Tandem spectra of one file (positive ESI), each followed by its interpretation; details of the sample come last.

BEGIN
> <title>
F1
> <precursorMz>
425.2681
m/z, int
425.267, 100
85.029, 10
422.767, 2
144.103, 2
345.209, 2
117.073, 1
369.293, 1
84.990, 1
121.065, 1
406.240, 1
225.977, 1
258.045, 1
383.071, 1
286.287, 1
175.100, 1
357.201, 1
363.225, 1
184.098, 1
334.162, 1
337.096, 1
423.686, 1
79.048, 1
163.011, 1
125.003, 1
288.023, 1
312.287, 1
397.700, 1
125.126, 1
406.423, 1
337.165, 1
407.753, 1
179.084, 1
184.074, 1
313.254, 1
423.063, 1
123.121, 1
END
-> Tentatively CCCCCCCCCCCCCCCC(=O)OCC(O)COP(=O)(O)OC or a related isomer (C20H41O7P, [M+H]+). A better scan would help confirm this. Confidence 0.59. RT 9.5 min.
Possible structures for C20H41O7P [M+H]+ (probability): CCCCCCCCCCCCCCCC(=O)OCC(O)COP(=O)(O)OC, p=0.59; something else, p=0.41
Assigned peaks: 85.029: C4H5O2+; 121.065: C8H9O+; 179.084: C7H16O3P+; 425.267: precursor

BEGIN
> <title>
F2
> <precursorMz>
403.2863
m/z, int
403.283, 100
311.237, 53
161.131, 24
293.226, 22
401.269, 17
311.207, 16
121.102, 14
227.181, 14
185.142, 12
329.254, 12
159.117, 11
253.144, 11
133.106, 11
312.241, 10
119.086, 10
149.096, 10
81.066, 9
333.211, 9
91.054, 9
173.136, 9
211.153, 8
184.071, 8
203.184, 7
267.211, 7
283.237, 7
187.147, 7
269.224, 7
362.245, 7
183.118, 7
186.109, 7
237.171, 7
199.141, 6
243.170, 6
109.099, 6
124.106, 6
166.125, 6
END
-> Ion formula probably C25H39O4+. RT 9.5 min.

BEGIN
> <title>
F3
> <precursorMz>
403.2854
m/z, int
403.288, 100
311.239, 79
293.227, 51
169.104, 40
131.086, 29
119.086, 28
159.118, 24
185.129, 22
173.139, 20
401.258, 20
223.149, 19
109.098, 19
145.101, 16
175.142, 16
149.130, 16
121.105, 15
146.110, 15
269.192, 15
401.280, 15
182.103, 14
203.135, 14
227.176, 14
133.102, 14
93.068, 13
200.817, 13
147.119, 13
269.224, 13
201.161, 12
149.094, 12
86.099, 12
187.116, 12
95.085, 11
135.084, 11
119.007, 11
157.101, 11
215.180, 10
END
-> Ion formula probably C25H39O4+. RT 9.6 min.

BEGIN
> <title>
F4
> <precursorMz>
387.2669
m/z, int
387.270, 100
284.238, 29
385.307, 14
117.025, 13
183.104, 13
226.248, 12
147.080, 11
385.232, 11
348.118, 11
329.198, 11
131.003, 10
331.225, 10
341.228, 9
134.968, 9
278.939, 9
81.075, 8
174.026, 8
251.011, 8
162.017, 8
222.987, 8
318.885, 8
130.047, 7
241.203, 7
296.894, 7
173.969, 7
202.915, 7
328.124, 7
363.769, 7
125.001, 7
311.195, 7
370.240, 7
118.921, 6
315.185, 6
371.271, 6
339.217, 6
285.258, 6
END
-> Precursor loses NH3 to 370.240. RT 9.6 min.

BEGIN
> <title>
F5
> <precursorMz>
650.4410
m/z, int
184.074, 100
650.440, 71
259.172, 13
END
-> Likely the lipid PC 25:1;O (C33H64NO9P, [M+H]+). Confidence 0.74. RT 9.6 min.
Assigned peaks: 184.074: C5H15NO4P+; 650.440: precursor

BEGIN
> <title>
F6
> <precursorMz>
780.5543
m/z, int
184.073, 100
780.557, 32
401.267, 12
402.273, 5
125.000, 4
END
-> Ion C44H79NO8P+, likely [M+H]+ of C44H78NO8P; structure open. Likely class: Glycerophospholipids. A better scan would help confirm this. Confidence 0.85. RT 9.6 min.
Assigned peaks: 125.000: C2H6O4P+; 184.073: C5H15NO4P+; 780.557: precursor

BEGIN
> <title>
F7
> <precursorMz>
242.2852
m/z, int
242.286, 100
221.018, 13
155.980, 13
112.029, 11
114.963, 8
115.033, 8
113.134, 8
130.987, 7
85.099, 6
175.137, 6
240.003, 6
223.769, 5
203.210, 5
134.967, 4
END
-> Ion formula probably C16H36N+. RT 9.6 min.

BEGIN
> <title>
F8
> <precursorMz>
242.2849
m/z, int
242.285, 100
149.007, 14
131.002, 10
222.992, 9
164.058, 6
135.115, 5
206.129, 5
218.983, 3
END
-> Ion formula probably C16H36N+. RT 9.7 min.

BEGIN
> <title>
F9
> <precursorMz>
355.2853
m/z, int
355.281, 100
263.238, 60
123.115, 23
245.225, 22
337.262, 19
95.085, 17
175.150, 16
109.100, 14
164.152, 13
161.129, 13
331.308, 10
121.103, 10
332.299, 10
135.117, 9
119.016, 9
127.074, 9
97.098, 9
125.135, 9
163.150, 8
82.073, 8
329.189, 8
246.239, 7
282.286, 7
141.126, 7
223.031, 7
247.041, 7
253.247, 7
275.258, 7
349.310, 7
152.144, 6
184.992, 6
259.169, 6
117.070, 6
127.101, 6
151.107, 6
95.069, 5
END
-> Small ions: 163.150 C12H19+, 152.144 C10H18N+, 135.117 C10H15+, 117.070 C9H9+. RT 9.7 min.

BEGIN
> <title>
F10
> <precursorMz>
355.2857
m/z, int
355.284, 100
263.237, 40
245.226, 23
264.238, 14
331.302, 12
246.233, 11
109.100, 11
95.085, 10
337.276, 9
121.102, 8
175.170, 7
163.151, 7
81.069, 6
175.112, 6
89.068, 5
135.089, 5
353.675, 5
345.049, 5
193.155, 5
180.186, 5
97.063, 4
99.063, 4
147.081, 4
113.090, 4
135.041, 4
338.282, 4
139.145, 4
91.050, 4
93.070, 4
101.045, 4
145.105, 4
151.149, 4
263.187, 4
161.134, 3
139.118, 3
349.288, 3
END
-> Likely the lipid MG 18:2 (C21H38O4, [M+H]+). Confidence 0.88. RT 9.7 min.
Assigned peaks: 81.069: C6H9+; 93.070: C7H9+; 95.085: C7H11+; 121.102: C9H13+; 147.081: C10H11O+; 151.149: C11H19+; 161.134: C12H17+; 175.112: C12H15O+; 175.170: C10H23O2+; 245.226: C18H29+; 263.237: C18H31O+ (C3H8O3 lost); 337.276: C21H37O3+ (H2O lost); 355.284: precursor

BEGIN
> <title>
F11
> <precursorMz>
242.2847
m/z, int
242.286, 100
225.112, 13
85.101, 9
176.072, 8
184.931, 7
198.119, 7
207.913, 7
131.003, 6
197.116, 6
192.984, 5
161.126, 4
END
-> The ion is C16H36N+. RT 9.7 min.

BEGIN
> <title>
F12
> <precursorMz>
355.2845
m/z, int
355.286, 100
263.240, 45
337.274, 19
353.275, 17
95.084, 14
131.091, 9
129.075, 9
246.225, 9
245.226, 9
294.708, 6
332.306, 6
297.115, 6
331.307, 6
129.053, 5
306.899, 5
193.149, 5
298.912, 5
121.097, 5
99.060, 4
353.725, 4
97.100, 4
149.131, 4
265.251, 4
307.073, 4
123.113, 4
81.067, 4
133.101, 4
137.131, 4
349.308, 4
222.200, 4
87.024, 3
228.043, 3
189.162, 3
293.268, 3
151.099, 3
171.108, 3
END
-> Likely the lipid MG 18:2 (C21H38O4, [M+H]+). RT 9.7 min.

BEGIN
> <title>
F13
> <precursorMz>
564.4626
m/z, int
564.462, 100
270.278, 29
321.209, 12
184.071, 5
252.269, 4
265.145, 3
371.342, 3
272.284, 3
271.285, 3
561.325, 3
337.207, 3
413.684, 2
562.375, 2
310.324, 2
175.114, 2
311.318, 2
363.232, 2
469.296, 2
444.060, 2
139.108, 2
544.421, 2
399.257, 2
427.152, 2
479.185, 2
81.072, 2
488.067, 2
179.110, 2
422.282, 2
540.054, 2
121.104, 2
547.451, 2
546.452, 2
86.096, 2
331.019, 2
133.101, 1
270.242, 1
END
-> Ion formula probably C34H62NO5+. Confidence 0.55. RT 9.8 min.
Assigned peaks: 86.096: C5H12N+; 133.101: C10H13+; 252.269: C17H34N+; 265.145: C15H21O4+; 270.242: C16H32NO2+; 270.278: C17H36NO+; 321.209: C19H29O4+; 546.452: C34H60NO4+ (H2O lost); 564.462: precursor

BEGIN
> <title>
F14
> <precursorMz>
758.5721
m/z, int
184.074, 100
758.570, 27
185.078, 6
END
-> A weak lead: PC 34:2, C42H80NO8P, [M+H]+. Confidence 0.54. RT 9.9 min.
Assigned peaks: 184.074: C5H15NO4P+; 758.570: precursor

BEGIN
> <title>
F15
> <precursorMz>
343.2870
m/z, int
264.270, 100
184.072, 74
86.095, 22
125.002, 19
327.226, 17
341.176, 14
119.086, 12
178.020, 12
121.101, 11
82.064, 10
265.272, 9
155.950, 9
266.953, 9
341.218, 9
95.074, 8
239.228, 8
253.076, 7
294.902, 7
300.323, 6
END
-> Small ions: 121.101 C9H13+, 119.086 C9H11+. RT 10.1 min.

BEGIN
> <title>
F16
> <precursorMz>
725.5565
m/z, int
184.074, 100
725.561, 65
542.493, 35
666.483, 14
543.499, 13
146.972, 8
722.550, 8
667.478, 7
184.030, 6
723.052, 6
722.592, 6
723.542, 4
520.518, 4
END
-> A weak lead: SM 36:4;O2, C41H77N2O6P, [M+H]+. Confidence 0.58. RT 10.1 min.
Assigned peaks: 184.074: C5H15NO4P+; 542.493: C36H64NO2+; 666.483: C38H69NO6P+ (C3H9N lost); 667.478: C37H68N2O6P+ (C4H10 lost); 725.561: precursor

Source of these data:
Source: Mus musculus
Acquired on: Bruker impact HD (Q-TOF)
Sample: material: fetal liver; time: embryonic day 17.5
Study: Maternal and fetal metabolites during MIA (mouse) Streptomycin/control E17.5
